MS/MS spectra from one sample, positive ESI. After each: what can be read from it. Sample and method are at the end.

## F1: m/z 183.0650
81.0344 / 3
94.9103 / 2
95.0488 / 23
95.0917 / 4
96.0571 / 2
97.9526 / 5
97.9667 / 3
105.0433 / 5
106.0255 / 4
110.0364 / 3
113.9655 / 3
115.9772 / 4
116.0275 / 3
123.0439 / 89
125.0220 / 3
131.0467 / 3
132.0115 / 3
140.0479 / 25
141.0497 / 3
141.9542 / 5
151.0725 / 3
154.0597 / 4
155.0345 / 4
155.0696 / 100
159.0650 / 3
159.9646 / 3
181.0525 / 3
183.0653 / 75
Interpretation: Mass differences fit CO to 155.0696, C2H4O2 to 123.0439. [M+H]+ of C9H10O4; probably Syringaldehyde, COc1cc(C=O)cc(OC)c1O or a near isomer. (p = 0.71). Eluted at 146 s.
Possible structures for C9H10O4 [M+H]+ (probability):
Syringaldehyde, COc1cc(C=O)cc(OC)c1O (0.20)
COC1=C(OC)C2OC2(C=O)C=C1 (0.03)
4-hydroxy-2,5-dimethoxybenzaldehyde, COc1cc(C=O)c(OC)cc1O (0.03)
something else (0.74)

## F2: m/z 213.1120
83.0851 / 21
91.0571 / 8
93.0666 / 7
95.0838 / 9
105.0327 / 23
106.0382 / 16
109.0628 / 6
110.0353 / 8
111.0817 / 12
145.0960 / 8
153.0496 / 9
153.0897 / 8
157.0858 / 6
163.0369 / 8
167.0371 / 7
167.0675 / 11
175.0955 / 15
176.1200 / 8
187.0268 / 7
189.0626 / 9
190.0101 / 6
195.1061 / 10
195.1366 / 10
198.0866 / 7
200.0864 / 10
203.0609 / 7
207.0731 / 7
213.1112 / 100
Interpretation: Composition C11H17O4+; not identified further. Eluted at 148 s.

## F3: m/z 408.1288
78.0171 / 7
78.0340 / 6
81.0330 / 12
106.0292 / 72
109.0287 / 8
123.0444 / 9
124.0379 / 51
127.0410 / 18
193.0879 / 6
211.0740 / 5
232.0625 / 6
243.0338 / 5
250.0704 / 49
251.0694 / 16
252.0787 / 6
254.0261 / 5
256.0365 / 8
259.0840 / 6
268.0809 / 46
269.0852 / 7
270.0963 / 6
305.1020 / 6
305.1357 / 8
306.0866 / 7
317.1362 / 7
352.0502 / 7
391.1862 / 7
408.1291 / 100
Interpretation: Best ion formula, uncertain: C19H22NO9+. (p = 0.82). Eluted at 136 s.

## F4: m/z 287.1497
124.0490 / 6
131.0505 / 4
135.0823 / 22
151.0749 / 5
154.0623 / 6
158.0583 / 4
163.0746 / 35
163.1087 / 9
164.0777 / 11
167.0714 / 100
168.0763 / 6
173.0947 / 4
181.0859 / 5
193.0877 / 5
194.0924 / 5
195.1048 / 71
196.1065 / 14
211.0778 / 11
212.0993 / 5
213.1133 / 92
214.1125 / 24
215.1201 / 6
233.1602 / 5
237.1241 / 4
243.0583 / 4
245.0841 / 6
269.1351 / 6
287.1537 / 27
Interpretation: Tentatively COc1cc(CCCO)cc(OC)c1OC(CO)CO (C14H22O6, [M+H]+). This scan alone may not settle the call. (p = 0.62). Eluted at 138 s.
Possible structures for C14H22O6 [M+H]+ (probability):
COc1cc(CCCO)cc(OC)c1OC(CO)CO (0.62)
something else (0.38)

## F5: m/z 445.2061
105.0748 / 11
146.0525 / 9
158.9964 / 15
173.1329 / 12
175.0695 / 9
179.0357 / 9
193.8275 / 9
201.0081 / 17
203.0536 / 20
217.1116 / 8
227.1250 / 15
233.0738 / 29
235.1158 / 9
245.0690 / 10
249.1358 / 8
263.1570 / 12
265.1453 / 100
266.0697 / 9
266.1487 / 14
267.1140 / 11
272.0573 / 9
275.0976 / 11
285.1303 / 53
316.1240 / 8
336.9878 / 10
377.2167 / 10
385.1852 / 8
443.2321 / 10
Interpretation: Composition C21H33O10+; not identified further. This scan alone may not settle the call. Eluted at 143 s.

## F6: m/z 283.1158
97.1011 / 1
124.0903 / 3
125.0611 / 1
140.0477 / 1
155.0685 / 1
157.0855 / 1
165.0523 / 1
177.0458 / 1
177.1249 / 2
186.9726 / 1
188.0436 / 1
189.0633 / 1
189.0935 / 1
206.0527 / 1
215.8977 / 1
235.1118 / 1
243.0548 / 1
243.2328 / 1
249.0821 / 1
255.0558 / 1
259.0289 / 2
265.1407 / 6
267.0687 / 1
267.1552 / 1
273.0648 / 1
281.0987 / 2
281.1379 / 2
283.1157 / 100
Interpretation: Mass differences fit CH4S to 235.1118. Small ions: 97.1011 C7H13+. No formula scored well. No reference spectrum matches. Eluted at 135 s.

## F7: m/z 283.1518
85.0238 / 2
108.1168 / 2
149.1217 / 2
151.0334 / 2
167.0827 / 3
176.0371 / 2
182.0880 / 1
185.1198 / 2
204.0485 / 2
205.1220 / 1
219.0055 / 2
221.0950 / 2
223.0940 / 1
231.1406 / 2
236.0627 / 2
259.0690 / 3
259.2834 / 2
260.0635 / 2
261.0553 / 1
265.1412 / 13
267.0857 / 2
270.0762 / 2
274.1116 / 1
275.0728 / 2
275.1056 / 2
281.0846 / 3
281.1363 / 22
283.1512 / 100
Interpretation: Mass differences fit H2O to 265.1412. No formula scored well. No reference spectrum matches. Eluted at 139 s.

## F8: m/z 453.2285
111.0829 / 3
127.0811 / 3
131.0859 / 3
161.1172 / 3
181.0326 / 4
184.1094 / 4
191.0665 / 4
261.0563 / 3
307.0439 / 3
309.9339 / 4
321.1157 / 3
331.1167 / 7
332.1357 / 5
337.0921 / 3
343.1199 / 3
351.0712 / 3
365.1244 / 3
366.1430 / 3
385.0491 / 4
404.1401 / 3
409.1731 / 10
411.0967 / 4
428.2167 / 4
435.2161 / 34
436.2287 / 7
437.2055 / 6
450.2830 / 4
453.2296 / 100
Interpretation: Mass differences fit H2O to 435.2161. Small ions: 131.0859 C10H11+. No formula scored well. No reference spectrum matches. Eluted at 139 s.

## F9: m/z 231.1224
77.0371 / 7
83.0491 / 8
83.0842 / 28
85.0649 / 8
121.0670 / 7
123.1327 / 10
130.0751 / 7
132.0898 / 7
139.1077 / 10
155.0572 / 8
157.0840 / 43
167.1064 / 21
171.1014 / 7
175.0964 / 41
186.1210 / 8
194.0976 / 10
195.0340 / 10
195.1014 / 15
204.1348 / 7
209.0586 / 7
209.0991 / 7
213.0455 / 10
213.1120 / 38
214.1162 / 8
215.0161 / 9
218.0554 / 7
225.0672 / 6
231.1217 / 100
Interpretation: Mass differences fit H2O to 213.1120, 2 H2O to 195.1014, CH2O2 + H2O to 167.1064, C6H10O4 to 85.0649. Best ion formula, uncertain: C11H19O5+. Eluted at 147 s.

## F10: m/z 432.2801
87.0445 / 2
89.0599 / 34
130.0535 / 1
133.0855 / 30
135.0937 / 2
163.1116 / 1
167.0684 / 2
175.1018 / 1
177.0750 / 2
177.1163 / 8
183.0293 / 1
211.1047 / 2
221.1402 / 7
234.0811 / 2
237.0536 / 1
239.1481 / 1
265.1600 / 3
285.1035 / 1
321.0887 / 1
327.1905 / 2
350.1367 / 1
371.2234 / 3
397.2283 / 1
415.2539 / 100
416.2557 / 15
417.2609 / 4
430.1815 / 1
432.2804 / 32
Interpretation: Mass differences fit NH3 to 415.2539. Likely Nonaethylene glycol, OCCOCCOCCOCCOCCOCCOCCOCCOCCO (C18H38O10, [M+NH4]+). (p = 0.86). Eluted at 146 s.
Possible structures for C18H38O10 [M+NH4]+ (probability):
Nonaethylene glycol, OCCOCCOCCOCCOCCOCCOCCOCCOCCO (0.86)
something else (0.14)

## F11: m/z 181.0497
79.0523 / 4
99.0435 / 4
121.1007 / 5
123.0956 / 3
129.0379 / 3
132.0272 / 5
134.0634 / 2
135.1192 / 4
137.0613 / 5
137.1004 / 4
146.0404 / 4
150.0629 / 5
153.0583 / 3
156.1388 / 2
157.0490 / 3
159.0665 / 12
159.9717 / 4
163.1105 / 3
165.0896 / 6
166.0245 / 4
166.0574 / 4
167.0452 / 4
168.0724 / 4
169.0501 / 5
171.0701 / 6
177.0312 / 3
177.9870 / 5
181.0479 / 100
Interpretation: Best ion formula, uncertain: C9H9O4+. The call may need more than this one scan. Eluted at 143 s.

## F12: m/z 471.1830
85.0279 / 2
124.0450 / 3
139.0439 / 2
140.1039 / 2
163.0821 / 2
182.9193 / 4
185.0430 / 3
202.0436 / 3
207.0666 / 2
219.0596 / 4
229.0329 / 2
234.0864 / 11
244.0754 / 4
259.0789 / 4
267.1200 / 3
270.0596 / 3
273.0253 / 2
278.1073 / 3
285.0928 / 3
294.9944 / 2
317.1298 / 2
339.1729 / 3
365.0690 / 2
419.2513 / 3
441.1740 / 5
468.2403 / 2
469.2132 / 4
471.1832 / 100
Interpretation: Mass differences fit CH2O to 441.1740. Best ion formula, uncertain: C20H32NaO11+. The call may need more than this one scan. Eluted at 138 s.

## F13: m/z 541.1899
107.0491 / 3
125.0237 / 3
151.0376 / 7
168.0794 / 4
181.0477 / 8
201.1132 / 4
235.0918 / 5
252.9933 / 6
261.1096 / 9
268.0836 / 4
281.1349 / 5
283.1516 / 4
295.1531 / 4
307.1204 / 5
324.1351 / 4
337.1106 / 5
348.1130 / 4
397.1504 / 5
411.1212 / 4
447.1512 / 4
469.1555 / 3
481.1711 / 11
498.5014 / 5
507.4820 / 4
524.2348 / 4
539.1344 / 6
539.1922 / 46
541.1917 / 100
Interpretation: Mass differences fit C2H4O2 to 481.1711. Composition C23H34NaO13+; not identified further. Another ion of the same compound would help confirm this. Eluted at 146 s.

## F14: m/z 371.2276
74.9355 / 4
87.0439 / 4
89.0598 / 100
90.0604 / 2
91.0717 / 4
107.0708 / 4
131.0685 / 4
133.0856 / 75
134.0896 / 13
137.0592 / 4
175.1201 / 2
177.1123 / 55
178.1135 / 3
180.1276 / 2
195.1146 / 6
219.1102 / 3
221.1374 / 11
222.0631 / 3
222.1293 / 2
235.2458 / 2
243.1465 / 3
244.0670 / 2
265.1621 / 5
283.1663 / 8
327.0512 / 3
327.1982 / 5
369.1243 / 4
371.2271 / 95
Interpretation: Likely Octaethylene glycol, OCCOCCOCCOCCOCCOCCOCCOCCO (C16H34O9, [M+H]+). (p = 0.88). Eluted at 137 s.
Possible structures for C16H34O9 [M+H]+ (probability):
Octaethylene glycol, OCCOCCOCCOCCOCCOCCOCCOCCO (0.88)
something else (0.12)

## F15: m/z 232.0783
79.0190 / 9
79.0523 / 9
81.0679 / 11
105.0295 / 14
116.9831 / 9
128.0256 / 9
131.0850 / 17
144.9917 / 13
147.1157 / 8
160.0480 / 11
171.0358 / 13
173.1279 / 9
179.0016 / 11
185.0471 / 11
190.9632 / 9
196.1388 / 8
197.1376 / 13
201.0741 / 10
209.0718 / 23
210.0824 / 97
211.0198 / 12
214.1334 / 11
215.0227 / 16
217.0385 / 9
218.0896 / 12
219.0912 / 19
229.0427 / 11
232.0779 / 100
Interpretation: Small ions: 131.0850 C10H11+, 79.0190 C5H3O+. No formula scored well. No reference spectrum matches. Eluted at 144 s.

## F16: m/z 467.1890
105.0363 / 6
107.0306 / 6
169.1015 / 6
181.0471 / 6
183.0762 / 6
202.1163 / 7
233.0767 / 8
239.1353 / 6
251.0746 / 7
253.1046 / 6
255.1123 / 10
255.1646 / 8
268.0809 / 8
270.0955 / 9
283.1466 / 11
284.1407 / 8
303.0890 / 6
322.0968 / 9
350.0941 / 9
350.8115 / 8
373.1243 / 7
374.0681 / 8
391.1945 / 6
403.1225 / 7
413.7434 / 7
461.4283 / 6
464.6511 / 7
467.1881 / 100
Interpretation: Composition C21H32NaO10+; not identified further. Another ion of the same compound would help confirm this. Eluted at 142 s.

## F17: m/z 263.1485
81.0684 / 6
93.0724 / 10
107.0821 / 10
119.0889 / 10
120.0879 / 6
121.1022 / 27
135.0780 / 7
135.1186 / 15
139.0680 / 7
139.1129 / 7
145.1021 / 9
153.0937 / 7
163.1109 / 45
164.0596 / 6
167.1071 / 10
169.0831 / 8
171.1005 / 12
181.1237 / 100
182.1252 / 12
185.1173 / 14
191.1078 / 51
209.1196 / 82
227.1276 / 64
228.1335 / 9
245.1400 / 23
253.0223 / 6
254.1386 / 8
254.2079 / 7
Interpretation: Mass differences fit 2 H2O to 227.1276. Composition C12H23O6+; not identified further. This scan alone may not settle the call. (p = 0.94). Eluted at 143 s.

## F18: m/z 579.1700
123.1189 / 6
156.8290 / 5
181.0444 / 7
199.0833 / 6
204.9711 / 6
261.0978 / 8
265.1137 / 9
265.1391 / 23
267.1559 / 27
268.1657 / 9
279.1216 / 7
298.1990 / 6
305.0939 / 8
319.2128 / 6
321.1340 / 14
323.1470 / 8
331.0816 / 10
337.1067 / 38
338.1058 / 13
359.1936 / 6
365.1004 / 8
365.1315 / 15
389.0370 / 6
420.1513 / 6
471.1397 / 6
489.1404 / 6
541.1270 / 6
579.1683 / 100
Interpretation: Best ion formula, uncertain: C27H31O14+. This scan alone may not settle the call. Eluted at 143 s.

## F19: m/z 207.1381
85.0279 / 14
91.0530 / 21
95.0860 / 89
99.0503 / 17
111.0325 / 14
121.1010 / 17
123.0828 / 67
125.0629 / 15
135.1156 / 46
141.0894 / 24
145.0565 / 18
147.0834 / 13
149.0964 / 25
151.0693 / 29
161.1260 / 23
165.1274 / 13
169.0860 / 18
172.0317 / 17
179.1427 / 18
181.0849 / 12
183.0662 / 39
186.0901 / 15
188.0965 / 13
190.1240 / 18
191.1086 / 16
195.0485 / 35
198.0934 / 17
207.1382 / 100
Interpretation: Mass differences fit CO to 179.1427, C2H2O to 165.1274. Composition C13H19O2+; not identified further. Some main peaks are unassigned, so the spectrum may be mixed. Eluted at 134 s.

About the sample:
Species: Homo sapiens
Instrument: maXis
Preparation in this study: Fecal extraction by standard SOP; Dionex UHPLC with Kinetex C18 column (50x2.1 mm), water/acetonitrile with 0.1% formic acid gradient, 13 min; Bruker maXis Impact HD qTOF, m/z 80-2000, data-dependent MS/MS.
Run details: material: feces
Title: Danone fermentation study
Tags: fecal, fermentation, fermented foods
